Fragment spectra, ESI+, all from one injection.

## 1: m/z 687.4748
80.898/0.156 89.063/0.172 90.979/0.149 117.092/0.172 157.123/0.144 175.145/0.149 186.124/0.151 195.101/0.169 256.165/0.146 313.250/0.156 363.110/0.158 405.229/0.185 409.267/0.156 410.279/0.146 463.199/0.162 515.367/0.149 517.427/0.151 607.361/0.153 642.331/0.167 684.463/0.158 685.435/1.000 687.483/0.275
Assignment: Fragments with one fitting formula: 157.123 C9H17O2+, 117.092 C6H13O2+. tR 10.7 min.

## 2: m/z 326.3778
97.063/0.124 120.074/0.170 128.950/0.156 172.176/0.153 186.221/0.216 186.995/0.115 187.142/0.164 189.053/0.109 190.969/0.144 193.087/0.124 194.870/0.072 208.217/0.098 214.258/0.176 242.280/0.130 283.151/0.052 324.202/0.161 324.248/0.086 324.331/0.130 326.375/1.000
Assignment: Composition C22H48N+; not identified further. Much of the strong signal is not assigned to this ion. tR 11.6 min.

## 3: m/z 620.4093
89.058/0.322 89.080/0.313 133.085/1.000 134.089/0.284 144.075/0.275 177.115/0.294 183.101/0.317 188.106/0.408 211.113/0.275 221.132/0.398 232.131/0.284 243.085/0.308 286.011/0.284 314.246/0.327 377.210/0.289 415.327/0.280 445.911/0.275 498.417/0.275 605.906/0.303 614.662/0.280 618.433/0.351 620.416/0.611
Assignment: Fragments with one fitting formula: 144.075 C5H10N3O2+, 89.058 C4H9O2+. Possible markers: 89.058 (polyethylene glycol unit). tR 9.6 min.

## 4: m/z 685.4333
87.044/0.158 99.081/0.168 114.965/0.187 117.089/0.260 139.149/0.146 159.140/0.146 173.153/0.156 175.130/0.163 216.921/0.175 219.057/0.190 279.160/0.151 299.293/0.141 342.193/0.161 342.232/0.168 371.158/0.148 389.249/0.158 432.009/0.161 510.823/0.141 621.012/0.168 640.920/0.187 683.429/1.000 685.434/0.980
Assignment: Fragments with one fitting formula: 99.081 C6H11O+, 87.044 C4H7O2+. tR 11.3 min.

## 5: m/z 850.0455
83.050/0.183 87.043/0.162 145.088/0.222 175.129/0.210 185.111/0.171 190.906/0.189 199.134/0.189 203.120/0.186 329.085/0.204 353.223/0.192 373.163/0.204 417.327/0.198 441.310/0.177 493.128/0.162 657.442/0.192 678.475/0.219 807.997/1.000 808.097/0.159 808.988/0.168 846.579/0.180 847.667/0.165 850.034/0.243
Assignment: Mass differences fit C3H6 to 807.997. Fragments with one fitting formula: 87.043 C4H7O2+, 83.050 C5H7O+. tR 10.3 min.

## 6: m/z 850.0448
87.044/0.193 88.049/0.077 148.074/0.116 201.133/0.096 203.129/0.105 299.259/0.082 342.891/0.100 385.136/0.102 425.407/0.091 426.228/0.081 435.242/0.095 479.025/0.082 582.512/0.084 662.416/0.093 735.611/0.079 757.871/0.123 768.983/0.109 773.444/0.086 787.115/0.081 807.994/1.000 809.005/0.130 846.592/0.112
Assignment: Mass differences fit C3H6 to 807.994. Fragments with one fitting formula: 87.044 C4H7O2+. tR 8.0 min.

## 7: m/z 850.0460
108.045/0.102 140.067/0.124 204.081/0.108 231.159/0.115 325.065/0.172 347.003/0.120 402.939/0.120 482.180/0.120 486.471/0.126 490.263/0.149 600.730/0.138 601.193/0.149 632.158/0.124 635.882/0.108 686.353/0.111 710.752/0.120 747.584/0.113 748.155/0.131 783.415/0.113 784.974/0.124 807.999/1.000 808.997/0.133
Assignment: Mass differences fit C3H6 to 807.999. Fragments with one fitting formula: 108.045 C6H6NO+. tR 14.0 min.

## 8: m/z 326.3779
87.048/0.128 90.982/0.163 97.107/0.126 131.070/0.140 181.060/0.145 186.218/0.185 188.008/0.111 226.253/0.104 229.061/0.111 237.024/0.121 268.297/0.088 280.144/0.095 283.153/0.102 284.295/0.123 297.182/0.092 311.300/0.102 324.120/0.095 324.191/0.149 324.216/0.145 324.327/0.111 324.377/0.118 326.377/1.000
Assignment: Tentative composition C22H48N+. tR 12.6 min.

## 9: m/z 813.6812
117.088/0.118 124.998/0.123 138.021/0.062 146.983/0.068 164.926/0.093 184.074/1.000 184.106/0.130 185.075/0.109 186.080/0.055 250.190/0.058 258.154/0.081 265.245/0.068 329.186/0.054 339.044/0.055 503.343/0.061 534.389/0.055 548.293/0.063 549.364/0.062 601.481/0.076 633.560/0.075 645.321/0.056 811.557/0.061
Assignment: Ion C47H94N2O6P+, likely [M+H]+ of C47H93N2O6P; structure open. Estimated probability 0.75. tR 8.8 min.
Fragment ions: 146.983: C4H4O4P+; 534.389: C28H57NO6P+

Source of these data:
MS platform: maXis
Run type: blank
Data set: CF Strains Todd Hewitt Agar
Accession: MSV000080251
